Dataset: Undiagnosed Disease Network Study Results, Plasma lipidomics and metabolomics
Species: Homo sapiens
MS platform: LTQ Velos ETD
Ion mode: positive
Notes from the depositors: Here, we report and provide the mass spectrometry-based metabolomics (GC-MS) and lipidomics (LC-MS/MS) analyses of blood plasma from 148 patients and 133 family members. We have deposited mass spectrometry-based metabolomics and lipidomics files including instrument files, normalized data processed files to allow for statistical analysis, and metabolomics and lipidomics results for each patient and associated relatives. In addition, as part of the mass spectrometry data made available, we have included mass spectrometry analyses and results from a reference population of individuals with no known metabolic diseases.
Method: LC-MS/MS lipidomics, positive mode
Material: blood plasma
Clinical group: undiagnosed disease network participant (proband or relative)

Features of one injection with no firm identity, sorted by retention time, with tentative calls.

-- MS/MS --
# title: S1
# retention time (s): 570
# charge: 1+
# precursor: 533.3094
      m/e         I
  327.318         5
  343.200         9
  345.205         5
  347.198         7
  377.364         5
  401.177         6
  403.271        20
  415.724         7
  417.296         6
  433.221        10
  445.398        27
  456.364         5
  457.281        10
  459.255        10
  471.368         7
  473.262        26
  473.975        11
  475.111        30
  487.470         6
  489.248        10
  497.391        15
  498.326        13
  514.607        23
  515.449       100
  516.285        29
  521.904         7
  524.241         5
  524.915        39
Best ion formula, uncertain: C30H45O8+. This scan alone may not settle the call.

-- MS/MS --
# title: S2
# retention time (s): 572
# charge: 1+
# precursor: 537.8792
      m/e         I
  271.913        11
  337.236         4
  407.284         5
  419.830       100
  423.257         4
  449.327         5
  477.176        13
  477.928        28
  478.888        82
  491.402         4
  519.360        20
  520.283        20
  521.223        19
Likely inorganic or metal-containing ion. This scan alone may not settle the call.

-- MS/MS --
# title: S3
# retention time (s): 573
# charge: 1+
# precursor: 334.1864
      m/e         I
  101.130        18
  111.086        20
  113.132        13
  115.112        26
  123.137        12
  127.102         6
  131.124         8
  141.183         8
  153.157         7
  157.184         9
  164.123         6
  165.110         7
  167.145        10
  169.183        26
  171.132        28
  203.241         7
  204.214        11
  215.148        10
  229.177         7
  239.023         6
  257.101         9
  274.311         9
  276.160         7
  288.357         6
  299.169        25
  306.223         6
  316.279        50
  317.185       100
Fragments with one fitting formula: 115.112 C7H15O+, 113.132 C8H17+.

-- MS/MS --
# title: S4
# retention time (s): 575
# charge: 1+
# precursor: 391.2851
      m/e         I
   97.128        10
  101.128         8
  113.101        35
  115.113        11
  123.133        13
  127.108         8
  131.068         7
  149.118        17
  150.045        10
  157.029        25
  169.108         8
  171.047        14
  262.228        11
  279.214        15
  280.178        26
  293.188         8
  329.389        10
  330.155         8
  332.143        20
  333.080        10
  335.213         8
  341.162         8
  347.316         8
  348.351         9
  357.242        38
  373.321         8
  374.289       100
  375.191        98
Best ion formula, uncertain: C24H39O4+.

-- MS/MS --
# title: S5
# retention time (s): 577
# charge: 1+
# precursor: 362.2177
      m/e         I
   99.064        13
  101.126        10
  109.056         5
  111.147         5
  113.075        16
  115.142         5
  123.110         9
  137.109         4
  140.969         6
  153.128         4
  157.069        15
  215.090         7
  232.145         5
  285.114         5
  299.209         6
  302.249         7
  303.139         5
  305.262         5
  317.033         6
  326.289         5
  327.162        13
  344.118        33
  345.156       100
Composition C17H32NO7+; not identified further. This scan alone may not settle the call.

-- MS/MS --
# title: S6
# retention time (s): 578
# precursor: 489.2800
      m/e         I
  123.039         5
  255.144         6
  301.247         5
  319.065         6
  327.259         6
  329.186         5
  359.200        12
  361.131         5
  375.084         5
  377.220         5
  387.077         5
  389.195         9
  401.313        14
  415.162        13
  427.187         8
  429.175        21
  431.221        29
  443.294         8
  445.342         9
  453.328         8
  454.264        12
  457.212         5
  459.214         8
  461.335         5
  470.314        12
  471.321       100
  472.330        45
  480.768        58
Best ion formula, uncertain: C26H42NaO7+. This scan alone may not settle the call.

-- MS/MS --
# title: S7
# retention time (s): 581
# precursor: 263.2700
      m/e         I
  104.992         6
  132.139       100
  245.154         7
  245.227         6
Best ion formula, uncertain: C14H35N2O2+.
Fragment ions: 132.139 = C7H18NO+

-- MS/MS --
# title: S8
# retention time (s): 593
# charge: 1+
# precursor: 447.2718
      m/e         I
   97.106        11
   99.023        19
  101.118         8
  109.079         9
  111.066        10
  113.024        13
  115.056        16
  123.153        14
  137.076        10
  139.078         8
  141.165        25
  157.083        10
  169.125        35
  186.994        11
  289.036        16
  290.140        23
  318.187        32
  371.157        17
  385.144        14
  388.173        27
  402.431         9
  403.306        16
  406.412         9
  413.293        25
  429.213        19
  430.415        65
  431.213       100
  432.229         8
Best ion formula, uncertain: C24H40NaO6+. Much of the strong signal is not assigned to this ion.

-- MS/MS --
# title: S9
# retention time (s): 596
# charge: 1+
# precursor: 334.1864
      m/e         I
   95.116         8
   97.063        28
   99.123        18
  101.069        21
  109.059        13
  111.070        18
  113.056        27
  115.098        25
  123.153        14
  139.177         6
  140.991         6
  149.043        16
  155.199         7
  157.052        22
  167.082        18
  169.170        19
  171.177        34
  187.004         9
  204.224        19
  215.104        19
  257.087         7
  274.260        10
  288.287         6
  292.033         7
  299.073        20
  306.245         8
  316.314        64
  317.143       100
Fragments with one fitting formula: 169.170 C10H21N2+, 167.082 C8H11N2O2+.

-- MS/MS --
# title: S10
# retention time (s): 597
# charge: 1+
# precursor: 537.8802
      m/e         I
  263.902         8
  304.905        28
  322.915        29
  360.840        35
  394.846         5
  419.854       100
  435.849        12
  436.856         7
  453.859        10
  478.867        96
Likely inorganic or metal-containing ion.

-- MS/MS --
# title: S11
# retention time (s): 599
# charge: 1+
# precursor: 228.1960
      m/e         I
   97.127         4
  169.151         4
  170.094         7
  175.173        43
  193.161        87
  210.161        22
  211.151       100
Best ion formula, uncertain: C13H26NO2+. This scan alone may not settle the call. Much of the strong signal is not assigned to this ion.

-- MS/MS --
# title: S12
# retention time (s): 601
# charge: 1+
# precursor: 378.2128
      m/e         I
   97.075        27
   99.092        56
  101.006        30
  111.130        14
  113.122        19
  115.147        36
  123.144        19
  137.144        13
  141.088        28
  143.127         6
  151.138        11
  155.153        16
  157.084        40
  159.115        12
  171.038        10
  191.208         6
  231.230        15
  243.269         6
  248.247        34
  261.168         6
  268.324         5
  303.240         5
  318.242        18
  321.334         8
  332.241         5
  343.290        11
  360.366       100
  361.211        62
Best ion formula, uncertain: C17H32NO8+. This scan alone may not settle the call.

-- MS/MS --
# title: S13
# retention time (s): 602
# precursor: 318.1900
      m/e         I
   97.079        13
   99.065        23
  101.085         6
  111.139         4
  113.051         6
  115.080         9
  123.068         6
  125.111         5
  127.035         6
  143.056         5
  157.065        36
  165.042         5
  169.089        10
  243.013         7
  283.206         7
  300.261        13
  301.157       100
Composition C15H28NO6+; not identified further. This scan alone may not settle the call. Much of the strong signal is not assigned to this ion.

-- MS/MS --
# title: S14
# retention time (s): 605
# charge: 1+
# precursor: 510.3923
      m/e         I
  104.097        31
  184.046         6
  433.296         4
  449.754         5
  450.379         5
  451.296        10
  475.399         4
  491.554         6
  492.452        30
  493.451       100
Best ion formula, uncertain: C26H57NO6P+.

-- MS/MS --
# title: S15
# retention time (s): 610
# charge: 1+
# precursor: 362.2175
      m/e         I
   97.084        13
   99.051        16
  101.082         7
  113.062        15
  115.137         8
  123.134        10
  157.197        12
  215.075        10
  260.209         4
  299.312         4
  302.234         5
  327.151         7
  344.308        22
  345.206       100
Composition C17H32NO7+; not identified further. This scan alone may not settle the call.

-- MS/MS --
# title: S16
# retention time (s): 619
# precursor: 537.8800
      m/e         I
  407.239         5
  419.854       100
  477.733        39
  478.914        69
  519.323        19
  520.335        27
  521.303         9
Likely inorganic or metal-containing ion. This scan alone may not settle the call.

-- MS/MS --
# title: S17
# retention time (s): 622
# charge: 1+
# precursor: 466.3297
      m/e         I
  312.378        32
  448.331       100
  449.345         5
Composition C23H49NO6P+; not identified further. This scan alone may not settle the call. Much of the strong signal is not assigned to this ion.

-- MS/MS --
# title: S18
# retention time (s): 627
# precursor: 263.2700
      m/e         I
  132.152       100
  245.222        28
Best ion formula, uncertain: C14H35N2O2+. This scan alone may not settle the call. Much of the strong signal is not assigned to this ion.

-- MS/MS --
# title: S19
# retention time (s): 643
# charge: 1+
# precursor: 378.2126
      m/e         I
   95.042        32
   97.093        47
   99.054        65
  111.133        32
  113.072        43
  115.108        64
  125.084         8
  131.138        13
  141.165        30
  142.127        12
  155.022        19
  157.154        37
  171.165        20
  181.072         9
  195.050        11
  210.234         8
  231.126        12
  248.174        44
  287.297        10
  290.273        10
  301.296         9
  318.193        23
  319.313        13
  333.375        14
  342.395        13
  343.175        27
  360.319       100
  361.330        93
Precursor loses H2O + NH3 to 343.175, C2H4O2 to 318.193.
